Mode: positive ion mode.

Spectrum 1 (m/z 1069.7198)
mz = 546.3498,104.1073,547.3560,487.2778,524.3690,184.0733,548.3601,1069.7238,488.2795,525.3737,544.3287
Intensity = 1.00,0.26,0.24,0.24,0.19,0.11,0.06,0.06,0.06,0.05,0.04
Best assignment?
Composition C52H108N2NaO14P2+; not identified further. Some main peaks are unassigned, so the spectrum may be mixed. Observed at 6.5 min.

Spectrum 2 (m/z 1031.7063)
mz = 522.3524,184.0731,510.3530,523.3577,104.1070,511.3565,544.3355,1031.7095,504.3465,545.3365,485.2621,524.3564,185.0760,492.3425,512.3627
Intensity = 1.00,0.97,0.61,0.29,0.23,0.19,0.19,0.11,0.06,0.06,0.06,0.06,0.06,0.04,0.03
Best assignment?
Ion formula probably C49H106N2NaO14P2+. This ion alone may not settle the call. Estimated probability 0.68. Observed at 6.1 min.
Assigned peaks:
m/z 104.1070 C5H14NO+
m/z 1031.7095 C49H106N2NaO14P2+ precursor

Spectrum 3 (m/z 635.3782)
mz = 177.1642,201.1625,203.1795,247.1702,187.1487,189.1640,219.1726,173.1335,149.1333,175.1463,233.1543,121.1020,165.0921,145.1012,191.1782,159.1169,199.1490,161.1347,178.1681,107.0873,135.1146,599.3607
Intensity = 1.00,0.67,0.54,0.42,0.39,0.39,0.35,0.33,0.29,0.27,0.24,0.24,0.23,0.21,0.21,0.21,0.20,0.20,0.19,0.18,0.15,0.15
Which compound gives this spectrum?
Ion formula probably C35H55O10+. Estimated probability 0.67. Observed at 5.6 min.
Assigned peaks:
m/z 121.1020 C9H13+
m/z 145.1012 C11H13+
m/z 149.1333 C11H17+
m/z 159.1169 C12H15+
m/z 165.0921 C10H13O2+
m/z 173.1335 C13H17+
m/z 177.1642 C13H21+
m/z 187.1487 C14H19+
m/z 189.1640 C14H21+
m/z 191.1782 C14H23+
m/z 199.1490 C15H19+
m/z 201.1625 C15H21+
m/z 203.1795 C15H23+
m/z 233.1543 C15H21O2+
m/z 247.1702 C16H23O2+
m/z 599.3607 C35H51O8+ (2 H2O lost)

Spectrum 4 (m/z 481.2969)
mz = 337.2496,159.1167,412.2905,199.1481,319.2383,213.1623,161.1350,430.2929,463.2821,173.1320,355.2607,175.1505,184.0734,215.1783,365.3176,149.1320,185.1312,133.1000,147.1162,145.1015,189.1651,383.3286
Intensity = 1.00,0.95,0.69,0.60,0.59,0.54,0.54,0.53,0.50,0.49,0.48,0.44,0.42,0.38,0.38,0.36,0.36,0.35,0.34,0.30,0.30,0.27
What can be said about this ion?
Small ions: 159.1167 C12H15+, 149.1320 C11H17+, 145.1015 C11H13+. Observed at 5.3 min.

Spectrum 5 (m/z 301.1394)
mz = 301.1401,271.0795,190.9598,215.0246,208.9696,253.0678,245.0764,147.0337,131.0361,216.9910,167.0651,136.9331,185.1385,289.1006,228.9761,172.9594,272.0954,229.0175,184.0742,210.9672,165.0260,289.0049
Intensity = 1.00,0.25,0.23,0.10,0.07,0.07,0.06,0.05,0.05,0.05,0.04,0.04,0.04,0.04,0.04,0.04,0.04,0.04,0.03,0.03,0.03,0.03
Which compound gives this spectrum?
Ion formula probably C16H22NaO4+. This scan alone may not settle the call. Observed at 6.4 min.

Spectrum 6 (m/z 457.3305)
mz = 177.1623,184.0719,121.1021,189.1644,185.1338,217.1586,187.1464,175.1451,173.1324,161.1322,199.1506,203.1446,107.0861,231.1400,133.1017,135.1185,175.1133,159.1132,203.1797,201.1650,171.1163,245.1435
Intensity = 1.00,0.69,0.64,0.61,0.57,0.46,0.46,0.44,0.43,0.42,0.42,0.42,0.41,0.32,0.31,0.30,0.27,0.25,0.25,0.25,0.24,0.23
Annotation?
Small ions: 173.1324 C13H17+, 161.1322 C12H17+, 133.1017 C10H13+, 121.1021 C9H13+, 107.0861 C8H11+. Observed at 6.1 min.

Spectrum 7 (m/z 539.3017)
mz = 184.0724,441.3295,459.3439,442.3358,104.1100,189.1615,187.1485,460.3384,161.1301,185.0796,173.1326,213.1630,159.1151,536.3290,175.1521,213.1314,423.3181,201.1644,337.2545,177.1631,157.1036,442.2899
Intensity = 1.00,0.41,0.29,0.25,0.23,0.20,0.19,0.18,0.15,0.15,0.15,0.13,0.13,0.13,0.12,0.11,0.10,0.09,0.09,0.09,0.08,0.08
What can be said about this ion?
Mass differences fit SO3 to 459.3439. Small ions: 173.1326 C13H17+. Observed at 5.3 min.

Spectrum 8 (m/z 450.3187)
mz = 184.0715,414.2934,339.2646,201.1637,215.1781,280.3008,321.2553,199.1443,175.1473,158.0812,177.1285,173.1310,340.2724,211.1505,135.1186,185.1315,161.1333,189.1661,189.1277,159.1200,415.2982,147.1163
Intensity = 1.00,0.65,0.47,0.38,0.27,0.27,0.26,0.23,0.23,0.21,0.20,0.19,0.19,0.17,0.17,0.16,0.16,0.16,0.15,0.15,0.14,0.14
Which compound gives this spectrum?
Small ions: 161.1333 C12H17+. Observed at 6.3 min.

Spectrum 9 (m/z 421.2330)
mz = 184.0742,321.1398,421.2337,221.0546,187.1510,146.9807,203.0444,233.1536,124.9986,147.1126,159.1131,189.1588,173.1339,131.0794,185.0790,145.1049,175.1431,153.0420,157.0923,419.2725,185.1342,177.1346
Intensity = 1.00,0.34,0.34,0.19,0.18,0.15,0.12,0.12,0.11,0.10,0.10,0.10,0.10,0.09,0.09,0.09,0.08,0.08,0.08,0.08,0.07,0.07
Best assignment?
No annotation. Observed at 6.2 min.

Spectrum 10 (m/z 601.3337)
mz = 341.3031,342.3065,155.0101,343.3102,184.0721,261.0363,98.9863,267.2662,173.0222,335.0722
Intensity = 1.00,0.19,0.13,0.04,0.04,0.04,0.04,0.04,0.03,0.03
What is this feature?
Likely the lipid LPI 18:0 (C27H53O12P, [M+H]+). Estimated probability 0.78. Observed at 6.7 min.
Assigned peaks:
m/z 155.0101 C3H8O5P+
m/z 341.3031 C21H41O3+

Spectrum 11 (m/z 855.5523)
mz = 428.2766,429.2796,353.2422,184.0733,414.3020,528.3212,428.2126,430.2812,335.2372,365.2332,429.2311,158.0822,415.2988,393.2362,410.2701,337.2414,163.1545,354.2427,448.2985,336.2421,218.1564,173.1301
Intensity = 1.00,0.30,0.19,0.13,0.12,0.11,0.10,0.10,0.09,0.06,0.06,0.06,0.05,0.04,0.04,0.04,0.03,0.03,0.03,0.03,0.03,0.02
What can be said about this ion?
Ion formula probably C52H75N2O8+. This ion alone may not settle the call. Estimated probability 0.70. Observed at 5.4 min.
Assigned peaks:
m/z 158.0822 C7H12NO3+
m/z 184.0733 C9H12O4+•
m/z 335.2372 C24H31O+
m/z 353.2422 C19H33N2O4+
m/z 365.2332 C21H33O5+
m/z 414.3020 C26H40NO3+
m/z 429.2311 C31H29N2+

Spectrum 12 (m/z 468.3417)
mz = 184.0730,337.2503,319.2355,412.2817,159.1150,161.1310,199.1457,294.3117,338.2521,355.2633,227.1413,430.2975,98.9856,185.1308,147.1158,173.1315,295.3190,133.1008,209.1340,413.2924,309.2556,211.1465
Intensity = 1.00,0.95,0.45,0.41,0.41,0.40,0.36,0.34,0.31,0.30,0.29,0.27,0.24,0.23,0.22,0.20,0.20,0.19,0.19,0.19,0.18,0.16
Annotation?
A weak lead: LPE O-18:0, C23H50NO6P, [M+H]+. This scan alone may not settle the call. Estimated probability 0.51. Observed at 6.5 min.
Assigned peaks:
m/z 133.1008 C10H13+
m/z 147.1158 C11H15+
m/z 173.1315 C13H17+
m/z 184.0730 C5H15NO4P+
m/z 209.1340 C16H17+
m/z 211.1465 C9H24O3P+
m/z 227.1413 C9H24O4P+
m/z 309.2556 C16H38O3P+ (C7H13NO3 lost)
m/z 337.2503 C17H38O4P+ (C6H13NO2 lost)
m/z 412.2817 C19H43NO6P+ (C4H8 lost)

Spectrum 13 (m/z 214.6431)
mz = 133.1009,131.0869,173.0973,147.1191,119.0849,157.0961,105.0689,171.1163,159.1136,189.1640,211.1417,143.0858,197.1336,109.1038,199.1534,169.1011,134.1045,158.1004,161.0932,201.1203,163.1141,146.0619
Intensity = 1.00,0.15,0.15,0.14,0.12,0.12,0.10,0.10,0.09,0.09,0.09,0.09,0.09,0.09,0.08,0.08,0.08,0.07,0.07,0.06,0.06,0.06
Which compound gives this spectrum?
Unknown. Observed at 5.4 min.

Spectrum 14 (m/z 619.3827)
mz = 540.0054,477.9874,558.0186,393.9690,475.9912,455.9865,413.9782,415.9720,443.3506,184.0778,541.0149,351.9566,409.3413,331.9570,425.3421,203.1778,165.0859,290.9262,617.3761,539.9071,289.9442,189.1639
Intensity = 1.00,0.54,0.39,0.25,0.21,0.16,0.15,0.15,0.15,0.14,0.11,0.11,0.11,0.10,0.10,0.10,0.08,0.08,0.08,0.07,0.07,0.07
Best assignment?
Composition C35H55O9+; not identified further. This scan alone may not settle the call. Some main peaks are unassigned, so the spectrum may be mixed. Observed at 5.5 min.

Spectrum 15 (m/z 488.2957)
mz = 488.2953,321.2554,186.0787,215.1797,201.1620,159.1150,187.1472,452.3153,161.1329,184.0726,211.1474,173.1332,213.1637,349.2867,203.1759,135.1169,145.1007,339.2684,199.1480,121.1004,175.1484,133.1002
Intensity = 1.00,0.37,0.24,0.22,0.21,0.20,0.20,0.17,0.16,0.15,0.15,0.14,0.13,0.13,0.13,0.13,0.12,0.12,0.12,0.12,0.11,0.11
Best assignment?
Small ions: 173.1332 C13H17+, 161.1329 C12H17+, 135.1169 C10H15+. Observed at 5.3 min.

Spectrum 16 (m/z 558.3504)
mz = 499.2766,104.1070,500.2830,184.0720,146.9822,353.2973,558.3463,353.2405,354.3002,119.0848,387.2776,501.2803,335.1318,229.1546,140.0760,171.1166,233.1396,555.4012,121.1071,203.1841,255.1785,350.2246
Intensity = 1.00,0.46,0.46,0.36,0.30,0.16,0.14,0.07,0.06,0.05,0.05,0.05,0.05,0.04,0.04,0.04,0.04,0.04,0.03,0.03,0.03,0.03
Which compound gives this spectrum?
A weak lead: LPC 19:1, C27H54NO7P, [M+Na]+. Estimated probability 0.84. Observed at 6.3 min.
Assigned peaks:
m/z 104.1070 C5H14NO+
m/z 119.0848 C9H11+
m/z 146.9822 C2H5NaO4P+
m/z 499.2766 C24H45NaO7P+ (C3H9N lost)

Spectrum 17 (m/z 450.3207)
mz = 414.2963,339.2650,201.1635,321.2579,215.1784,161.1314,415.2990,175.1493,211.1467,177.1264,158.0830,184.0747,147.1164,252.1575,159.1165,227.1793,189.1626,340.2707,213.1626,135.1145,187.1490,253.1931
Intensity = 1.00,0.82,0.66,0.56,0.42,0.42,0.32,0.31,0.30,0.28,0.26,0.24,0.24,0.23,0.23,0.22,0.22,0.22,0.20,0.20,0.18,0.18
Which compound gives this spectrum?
Composition C26H44NO5+; not identified further. Estimated probability 1.00. Observed at 5.7 min.
Assigned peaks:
m/z 147.1164 C11H15+
m/z 159.1165 C12H15+
m/z 161.1314 C12H17+
m/z 175.1493 C13H19+
m/z 177.1264 C12H17O+
m/z 184.0747 C12H10NO+
m/z 187.1490 C14H19+
m/z 189.1626 C14H21+
m/z 201.1635 C15H21+
m/z 211.1467 C16H19+
m/z 213.1626 C16H21+
m/z 215.1784 C16H23+
m/z 227.1793 C17H23+
m/z 252.1575 C14H22NO3+ (C12H22O2 lost)
m/z 321.2579 C24H33+ (C2H11NO5 lost)

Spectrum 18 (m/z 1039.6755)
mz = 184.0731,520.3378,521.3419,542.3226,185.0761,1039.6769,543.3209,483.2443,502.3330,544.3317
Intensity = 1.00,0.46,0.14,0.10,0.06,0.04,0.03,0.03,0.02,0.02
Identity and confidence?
Ion formula probably C52H101N2O14P2+. Estimated probability 0.78. Observed at 5.7 min.
Assigned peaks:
m/z 184.0731 C5H15NO4P+
m/z 1039.6769 C52H101N2O14P2+ precursor

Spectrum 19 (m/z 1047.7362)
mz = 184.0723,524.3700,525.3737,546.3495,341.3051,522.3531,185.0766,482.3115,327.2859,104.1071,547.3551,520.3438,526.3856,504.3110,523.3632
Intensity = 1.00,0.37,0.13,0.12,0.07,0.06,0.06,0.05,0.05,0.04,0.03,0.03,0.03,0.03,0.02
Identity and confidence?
Ion formula probably C52H109N2O14P2+. Class: Glycerophospholipids. Estimated probability 0.80. Observed at 6.3 min.
Assigned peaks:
m/z 104.1071 C5H14NO+
m/z 184.0723 C5H15NO4P+
m/z 341.3051 C21H41O3+

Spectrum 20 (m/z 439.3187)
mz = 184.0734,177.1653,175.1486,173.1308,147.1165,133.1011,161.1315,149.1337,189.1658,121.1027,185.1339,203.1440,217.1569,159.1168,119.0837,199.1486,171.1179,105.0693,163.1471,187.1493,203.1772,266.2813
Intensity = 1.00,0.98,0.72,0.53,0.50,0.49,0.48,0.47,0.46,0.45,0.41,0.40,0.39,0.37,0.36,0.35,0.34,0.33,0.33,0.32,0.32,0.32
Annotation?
Small ions: 171.1179 C13H15+, 159.1168 C12H15+, 149.1337 C11H17+, 147.1165 C11H15+, 133.1011 C10H13+. Observed at 6.1 min.

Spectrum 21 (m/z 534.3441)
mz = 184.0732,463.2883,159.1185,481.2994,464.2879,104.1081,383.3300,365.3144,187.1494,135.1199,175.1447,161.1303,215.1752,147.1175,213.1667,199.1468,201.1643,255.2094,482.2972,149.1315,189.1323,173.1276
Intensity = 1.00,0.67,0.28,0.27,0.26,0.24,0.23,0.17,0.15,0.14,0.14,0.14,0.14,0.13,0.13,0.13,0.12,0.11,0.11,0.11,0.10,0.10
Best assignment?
Small ions: 147.1175 C11H15+, 104.1081 C5H14NO+. Observed at 5.3 min.

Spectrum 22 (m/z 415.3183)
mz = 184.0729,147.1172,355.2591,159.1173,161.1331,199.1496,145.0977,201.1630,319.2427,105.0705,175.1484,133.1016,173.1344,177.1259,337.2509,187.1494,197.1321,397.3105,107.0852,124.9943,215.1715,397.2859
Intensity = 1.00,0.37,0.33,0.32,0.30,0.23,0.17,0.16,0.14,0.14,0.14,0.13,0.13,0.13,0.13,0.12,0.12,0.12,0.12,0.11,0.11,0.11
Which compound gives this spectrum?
Mass differences fit H2O to 397.3105. Small ions: 161.1331 C12H17+, 159.1173 C12H15+, 147.1172 C11H15+, 133.1016 C10H13+, 107.0852 C8H11+, 105.0705 C8H9+. Observed at 6.1 min.

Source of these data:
Source given for the study: animalia
Mass spectrometer: maXis
Preparation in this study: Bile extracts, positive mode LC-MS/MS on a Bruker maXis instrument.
Method: positive mode LC-MS/MS, maXis
Material: bile
Study: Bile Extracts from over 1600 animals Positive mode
Keywords: Bile Acids, Animals, Bile Salts
